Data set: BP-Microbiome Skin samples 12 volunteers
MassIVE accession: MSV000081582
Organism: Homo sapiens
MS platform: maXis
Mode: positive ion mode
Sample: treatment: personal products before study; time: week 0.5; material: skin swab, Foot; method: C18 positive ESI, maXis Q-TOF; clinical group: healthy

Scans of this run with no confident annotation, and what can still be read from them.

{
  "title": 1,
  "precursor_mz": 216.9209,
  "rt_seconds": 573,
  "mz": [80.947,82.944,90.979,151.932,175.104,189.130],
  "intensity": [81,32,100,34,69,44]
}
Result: Reads as salt cluster ion (C2O2ClF3Na3+). This scan alone may not settle the call.

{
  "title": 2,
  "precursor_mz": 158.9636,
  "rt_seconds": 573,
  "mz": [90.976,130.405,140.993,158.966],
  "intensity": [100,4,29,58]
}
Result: Reads as salt cluster ion (C2H2O4Na3+). This scan alone may not settle the call.

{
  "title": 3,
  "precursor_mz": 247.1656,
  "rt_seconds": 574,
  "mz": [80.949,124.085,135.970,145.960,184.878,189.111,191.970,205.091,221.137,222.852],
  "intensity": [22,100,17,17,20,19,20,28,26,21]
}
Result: Ion formula probably C12H19N6+. This scan alone may not settle the call. Some main peaks are unassigned, so the spectrum may be mixed.

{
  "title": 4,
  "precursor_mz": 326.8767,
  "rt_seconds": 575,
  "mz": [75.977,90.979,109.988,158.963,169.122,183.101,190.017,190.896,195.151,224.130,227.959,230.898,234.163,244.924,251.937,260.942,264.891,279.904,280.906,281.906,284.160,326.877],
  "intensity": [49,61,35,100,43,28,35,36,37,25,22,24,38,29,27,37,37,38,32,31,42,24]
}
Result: Reads as inorganic or metal-containing ion. This scan alone may not settle the call.

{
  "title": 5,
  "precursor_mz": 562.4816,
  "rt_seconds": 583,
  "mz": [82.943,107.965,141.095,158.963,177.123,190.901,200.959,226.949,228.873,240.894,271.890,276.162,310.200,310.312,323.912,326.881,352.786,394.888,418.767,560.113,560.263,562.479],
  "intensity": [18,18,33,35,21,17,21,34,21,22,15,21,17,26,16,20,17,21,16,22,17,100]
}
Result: The ion is C33H65NNaO4+. Another ion of the same compound would help confirm this. Some main peaks are unassigned, so the spectrum may be mixed.

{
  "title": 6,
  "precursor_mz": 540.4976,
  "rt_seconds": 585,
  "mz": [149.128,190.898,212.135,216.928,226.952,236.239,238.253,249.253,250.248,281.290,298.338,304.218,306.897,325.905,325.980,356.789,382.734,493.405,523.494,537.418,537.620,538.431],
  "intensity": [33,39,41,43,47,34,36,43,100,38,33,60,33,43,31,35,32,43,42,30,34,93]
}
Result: Ion formula probably C33H66NO4+. Some main peaks are unassigned, so the spectrum may be mixed.

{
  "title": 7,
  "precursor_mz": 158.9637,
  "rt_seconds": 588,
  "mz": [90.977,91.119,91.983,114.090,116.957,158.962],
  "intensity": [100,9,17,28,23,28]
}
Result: Reads as salt cluster ion (C2H2O4Na3+). This scan alone may not settle the call.

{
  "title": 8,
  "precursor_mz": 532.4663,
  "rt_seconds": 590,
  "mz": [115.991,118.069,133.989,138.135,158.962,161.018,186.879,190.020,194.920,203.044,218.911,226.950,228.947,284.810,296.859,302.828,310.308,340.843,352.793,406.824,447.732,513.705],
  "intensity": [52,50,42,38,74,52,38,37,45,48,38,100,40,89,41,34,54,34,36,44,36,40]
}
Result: Ion formula probably C32H63NNaO3+. Another ion of the same compound would help confirm this. Some main peaks are unassigned, so the spectrum may be mixed.

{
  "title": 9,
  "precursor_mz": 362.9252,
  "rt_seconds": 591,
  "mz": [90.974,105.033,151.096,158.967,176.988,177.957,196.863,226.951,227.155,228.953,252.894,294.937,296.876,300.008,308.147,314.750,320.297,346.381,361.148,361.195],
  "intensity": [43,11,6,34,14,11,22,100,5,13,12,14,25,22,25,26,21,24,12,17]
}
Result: Reads as inorganic or metal-containing ion. This scan alone may not settle the call.

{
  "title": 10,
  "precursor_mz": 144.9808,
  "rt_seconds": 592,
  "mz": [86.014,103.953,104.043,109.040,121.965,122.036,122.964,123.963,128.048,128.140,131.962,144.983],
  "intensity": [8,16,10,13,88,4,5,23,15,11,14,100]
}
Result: Reads as inorganic or metal-containing ion. This scan alone may not settle the call.

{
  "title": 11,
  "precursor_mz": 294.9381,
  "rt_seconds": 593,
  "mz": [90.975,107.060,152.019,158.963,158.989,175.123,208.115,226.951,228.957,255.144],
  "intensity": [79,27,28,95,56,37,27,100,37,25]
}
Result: Reads as salt cluster ion (C4O4F6Na3+).

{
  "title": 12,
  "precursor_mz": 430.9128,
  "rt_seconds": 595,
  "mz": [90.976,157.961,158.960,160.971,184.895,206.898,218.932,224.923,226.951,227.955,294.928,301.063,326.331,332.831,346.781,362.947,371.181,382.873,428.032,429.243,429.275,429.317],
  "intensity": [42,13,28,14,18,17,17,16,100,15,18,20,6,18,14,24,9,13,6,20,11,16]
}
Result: Reads as inorganic or metal-containing ion. This scan alone may not settle the call.

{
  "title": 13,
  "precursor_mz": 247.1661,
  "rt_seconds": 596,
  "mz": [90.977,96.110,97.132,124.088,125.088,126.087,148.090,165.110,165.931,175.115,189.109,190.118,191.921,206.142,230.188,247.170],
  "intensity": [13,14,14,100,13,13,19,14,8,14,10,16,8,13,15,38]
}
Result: Ion formula probably C12H19N6+. This scan alone may not settle the call.

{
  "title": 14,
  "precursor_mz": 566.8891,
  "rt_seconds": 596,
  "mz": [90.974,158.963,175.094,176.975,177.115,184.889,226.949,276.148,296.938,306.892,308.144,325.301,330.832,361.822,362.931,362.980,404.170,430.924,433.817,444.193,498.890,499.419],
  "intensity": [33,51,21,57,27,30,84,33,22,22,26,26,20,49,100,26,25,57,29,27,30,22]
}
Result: Reads as inorganic or metal-containing ion. This scan alone may not settle the call.

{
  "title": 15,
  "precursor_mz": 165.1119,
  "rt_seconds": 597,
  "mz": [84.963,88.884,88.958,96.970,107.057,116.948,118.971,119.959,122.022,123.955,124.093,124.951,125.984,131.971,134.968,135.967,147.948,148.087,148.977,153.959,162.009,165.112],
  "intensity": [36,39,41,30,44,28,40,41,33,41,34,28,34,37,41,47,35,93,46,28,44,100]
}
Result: Ion formula probably C8H13N4+. This scan alone may not settle the call. Some main peaks are unassigned, so the spectrum may be mixed.

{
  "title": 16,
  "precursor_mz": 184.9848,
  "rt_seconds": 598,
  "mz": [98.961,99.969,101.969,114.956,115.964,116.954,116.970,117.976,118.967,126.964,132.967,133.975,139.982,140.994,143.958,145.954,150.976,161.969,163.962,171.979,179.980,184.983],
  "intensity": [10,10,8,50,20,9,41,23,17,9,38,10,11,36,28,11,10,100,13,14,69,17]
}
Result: Reads as inorganic or metal-containing ion. This scan alone may not settle the call.

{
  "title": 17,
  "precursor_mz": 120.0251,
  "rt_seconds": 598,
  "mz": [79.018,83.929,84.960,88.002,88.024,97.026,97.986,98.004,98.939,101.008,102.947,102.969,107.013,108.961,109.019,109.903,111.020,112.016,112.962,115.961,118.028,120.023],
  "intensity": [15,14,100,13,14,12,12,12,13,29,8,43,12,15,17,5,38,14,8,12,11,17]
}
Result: Reads as inorganic or metal-containing ion. This scan alone may not settle the call.

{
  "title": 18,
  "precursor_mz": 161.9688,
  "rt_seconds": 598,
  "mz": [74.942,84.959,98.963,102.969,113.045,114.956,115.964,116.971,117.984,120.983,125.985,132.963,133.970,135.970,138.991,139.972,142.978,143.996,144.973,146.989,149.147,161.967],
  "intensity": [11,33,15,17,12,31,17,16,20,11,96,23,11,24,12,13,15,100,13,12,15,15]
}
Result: Reads as inorganic or metal-containing ion.

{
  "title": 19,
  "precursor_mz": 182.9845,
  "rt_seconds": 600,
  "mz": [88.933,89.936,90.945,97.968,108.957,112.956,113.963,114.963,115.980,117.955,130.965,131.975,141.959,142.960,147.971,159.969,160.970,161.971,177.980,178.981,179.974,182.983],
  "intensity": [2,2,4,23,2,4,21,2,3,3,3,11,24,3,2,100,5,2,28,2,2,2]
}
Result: Reads as inorganic or metal-containing ion.

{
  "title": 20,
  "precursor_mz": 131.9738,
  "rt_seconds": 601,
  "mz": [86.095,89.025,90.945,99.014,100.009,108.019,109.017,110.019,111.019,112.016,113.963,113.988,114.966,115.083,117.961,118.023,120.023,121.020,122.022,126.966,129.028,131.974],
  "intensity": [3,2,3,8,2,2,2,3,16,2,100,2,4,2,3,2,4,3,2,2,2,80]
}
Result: Reads as inorganic or metal-containing ion.
